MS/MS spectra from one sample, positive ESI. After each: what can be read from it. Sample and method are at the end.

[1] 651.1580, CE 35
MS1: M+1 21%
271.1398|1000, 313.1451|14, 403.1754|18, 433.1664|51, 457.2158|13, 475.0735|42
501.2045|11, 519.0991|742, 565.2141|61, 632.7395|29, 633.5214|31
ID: The ion is C29H31O17+. A better scan would help confirm this. Elutes at 95.8 min.

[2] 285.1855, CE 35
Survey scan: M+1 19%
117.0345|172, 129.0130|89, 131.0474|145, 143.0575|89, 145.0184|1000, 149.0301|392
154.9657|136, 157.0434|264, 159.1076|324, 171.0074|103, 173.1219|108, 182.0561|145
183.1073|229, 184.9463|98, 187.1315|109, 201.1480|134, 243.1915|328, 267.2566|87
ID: Tentative composition C19H25O2+. A better scan would help confirm this. Some main peaks are unassigned, so the spectrum may be mixed. Elutes at 95.8 min.

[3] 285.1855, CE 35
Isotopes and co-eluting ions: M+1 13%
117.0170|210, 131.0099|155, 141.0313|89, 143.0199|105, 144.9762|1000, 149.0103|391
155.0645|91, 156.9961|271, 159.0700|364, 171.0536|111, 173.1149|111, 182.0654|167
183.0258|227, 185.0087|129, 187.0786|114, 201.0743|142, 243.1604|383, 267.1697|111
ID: Tentative composition C19H25O2+. A better scan would help confirm this. Some main peaks are unassigned, so the spectrum may be mixed. Elutes at 95.9 min.

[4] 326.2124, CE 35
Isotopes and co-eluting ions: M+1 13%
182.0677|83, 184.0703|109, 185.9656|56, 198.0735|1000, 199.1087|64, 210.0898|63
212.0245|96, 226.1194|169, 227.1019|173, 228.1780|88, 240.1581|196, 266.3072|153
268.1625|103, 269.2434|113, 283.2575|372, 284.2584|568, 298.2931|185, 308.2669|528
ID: Tentative composition C21H28NO2+. A better scan would help confirm this. Some main peaks are unassigned, so the spectrum may be mixed. Elutes at 96.0 min.

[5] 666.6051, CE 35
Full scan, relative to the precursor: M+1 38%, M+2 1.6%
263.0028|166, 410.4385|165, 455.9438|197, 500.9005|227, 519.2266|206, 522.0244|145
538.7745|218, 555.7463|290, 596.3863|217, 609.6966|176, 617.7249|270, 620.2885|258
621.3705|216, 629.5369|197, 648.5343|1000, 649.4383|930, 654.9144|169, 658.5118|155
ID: Tentative composition C41H80NO5+. A better scan would help confirm this. Some main peaks are unassigned, so the spectrum may be mixed. Elutes at 97.7 min.

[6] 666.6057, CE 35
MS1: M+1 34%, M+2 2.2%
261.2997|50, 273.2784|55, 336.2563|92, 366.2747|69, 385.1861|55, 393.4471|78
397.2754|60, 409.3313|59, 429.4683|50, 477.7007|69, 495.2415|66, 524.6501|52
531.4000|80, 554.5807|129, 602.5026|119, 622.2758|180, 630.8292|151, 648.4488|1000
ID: Tentative composition C41H80NO5+. A better scan would help confirm this. Some main peaks are unassigned, so the spectrum may be mixed. Elutes at 97.7 min.

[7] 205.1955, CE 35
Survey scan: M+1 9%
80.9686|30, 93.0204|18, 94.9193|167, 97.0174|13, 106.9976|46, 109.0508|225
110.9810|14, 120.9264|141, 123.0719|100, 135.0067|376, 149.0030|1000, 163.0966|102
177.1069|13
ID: No formula scored well. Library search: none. Elutes at 97.8 min.

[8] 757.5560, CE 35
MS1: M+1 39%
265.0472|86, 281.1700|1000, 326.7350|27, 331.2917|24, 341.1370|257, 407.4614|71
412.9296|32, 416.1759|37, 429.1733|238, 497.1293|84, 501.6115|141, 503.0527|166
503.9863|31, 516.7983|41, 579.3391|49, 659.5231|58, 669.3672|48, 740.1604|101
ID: Candidate ion formulas, none certain: C41H77N2O10+ 0.25. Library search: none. Elutes at 98.1 min.

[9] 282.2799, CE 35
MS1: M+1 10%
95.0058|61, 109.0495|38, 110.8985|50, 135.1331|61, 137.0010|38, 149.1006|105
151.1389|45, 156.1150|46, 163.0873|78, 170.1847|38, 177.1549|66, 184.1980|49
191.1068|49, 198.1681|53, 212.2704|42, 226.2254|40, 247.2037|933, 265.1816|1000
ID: Tentative composition C18H36NO+. A better scan would help confirm this. Some main peaks are unassigned, so the spectrum may be mixed. Elutes at 98.4 min.

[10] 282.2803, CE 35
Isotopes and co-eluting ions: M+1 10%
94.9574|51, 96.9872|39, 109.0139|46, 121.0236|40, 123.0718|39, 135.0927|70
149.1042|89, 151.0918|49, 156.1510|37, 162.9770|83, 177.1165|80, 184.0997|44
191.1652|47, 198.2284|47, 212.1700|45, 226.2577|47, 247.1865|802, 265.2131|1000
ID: Tentative composition C18H36NO+. A better scan would help confirm this. Some main peaks are unassigned, so the spectrum may be mixed. Elutes at 98.5 min.

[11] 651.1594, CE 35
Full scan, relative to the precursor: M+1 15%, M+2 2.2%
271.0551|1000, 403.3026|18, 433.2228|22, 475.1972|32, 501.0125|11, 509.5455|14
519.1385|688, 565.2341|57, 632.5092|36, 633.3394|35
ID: Candidate ion formulas, none certain: C26H35O17S+ 0.84. Top candidate: [M+H]+ of C26H34O17S. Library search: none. Elutes at 98.8 min.

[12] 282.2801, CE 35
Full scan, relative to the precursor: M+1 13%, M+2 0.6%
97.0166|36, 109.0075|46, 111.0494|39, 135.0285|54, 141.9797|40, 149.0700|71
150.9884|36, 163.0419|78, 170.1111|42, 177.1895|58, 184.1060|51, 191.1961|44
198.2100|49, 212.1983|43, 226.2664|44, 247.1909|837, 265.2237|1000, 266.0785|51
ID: The ion is C18H36NO+. A better scan would help confirm this. Some main peaks are unassigned, so the spectrum may be mixed. Elutes at 98.9 min.

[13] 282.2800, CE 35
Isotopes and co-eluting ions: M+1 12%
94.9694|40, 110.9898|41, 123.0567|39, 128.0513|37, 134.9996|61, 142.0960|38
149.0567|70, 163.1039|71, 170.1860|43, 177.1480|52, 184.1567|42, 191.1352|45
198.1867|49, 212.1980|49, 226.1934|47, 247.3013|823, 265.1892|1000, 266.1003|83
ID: The ion is C18H36NO+. A better scan would help confirm this. Some main peaks are unassigned, so the spectrum may be mixed. Elutes at 98.9 min.

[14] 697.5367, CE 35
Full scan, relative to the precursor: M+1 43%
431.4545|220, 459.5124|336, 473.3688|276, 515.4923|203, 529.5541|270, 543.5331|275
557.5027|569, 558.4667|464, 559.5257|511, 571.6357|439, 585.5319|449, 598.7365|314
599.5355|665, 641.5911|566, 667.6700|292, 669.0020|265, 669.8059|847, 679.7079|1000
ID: Likely inorganic or metal-containing ion. Confidence 0.65. Elutes at 99.3 min.

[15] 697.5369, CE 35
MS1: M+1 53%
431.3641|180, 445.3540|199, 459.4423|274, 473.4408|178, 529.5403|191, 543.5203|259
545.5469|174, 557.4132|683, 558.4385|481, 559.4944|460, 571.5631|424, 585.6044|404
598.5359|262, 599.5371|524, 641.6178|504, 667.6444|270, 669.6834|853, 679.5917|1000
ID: Likely inorganic or metal-containing ion. Confidence 0.65. Elutes at 99.3 min.

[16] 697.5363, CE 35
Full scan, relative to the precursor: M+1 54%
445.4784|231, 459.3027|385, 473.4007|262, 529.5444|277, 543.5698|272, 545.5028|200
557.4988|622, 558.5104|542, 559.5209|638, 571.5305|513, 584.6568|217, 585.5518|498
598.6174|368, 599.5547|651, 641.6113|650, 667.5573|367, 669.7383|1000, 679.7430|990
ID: Likely inorganic or metal-containing ion. Confidence 0.65. Elutes at 99.3 min.

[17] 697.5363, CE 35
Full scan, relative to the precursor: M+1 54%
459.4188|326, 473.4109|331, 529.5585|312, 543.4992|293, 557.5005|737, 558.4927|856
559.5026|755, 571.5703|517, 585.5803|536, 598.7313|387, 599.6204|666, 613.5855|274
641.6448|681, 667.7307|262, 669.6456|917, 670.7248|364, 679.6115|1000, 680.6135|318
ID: Likely inorganic or metal-containing ion. Confidence 0.65. Elutes at 99.4 min.

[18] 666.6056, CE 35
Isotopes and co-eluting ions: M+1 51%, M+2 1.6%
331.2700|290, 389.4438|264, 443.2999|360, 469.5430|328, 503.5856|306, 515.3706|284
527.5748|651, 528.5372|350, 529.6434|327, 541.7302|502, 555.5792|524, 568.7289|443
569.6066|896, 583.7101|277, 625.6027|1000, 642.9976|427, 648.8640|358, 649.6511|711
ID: Likely inorganic or metal-containing ion. Confidence 0.65. Elutes at 99.7 min.

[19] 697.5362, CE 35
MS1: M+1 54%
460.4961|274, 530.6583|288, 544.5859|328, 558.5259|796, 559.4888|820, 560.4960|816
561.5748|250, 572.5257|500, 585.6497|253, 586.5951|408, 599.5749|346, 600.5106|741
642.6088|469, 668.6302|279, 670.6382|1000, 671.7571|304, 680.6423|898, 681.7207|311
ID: Likely inorganic or metal-containing ion. Confidence 0.65. Elutes at 99.7 min.

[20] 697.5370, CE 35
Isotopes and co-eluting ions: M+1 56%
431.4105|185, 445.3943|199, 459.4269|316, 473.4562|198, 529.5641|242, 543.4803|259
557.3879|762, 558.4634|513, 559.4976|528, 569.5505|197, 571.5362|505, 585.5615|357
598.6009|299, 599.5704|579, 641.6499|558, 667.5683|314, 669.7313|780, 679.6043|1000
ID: Likely inorganic or metal-containing ion. Confidence 0.65. Elutes at 99.7 min.

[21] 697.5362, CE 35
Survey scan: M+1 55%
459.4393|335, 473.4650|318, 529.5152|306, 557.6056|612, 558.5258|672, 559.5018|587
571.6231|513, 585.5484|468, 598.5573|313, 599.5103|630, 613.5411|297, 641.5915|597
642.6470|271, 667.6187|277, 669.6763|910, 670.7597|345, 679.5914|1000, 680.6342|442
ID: Likely inorganic or metal-containing ion. Confidence 0.65. Elutes at 99.8 min.

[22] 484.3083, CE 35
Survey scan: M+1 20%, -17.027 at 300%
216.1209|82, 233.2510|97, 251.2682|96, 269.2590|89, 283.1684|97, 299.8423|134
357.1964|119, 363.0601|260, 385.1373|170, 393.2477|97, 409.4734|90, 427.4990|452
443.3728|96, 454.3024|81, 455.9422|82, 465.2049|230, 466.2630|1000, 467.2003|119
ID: Tentative composition C26H46NO5S+. A better scan would help confirm this. Some main peaks are unassigned, so the spectrum may be mixed. Elutes at 100.4 min.

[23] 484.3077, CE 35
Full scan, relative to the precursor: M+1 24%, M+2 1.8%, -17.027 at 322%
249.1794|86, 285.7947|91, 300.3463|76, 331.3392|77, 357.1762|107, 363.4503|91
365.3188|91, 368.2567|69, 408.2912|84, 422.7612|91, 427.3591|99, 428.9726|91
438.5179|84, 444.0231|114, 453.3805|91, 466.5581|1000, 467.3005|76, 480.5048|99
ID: Tentative composition C26H46NO5S+. A better scan would help confirm this. Some main peaks are unassigned, so the spectrum may be mixed. Elutes at 100.4 min.

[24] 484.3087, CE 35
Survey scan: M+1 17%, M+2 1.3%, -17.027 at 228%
233.1737|73, 339.1422|69, 373.8318|87, 392.4217|69, 399.0117|74, 401.3383|73
417.2615|51, 421.0746|105, 424.2687|69, 427.2300|109, 428.2187|92, 429.4488|55
437.2643|60, 438.3470|60, 452.4640|91, 453.2960|64, 466.2975|1000 = C26H44NO4S+ loss of H2O, 468.4050|64
ID: Tentatively Taurolithocholic acid, CC(CCC(=O)NCCS(=O)(=O)O)C1CCC2C3CCC4CC(O)CCC4(C)C3CCC12C (C26H45NO5S, [M+H]+). Likely class: Steroids and steroid derivatives. Confidence 0.56. Elutes at 100.4 min.
Structure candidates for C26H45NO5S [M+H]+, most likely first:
  Taurolithocholic acid, CC(CCC(=O)NCCS(=O)(=O)O)C1CCC2C3CCC4CC(O)CCC4(C)C3CCC12C 56%
  CC(CCC(=O)NCCS(=O)(=O)O)C1CCC2C3C(O)CC4CCCCC4(C)C3CCC12C 5%
  none of these 39%

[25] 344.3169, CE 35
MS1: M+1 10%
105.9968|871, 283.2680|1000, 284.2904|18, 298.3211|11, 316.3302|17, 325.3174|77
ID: The ion is C20H42NO3+. A better scan would help confirm this. Some main peaks are unassigned, so the spectrum may be mixed. Elutes at 100.6 min.

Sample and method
Listed for the study as a whole: Petroselinum crispum, blank sample
MS platform: LTQ-FT (Thermo Fisher Scientific)
Run details: treatment: cultivation shelf grown, 34S labeled; cultivar: Paramount; organism: Petroselinum crispum; tissue: root
Title: LC-MS analysis of parsley
Repository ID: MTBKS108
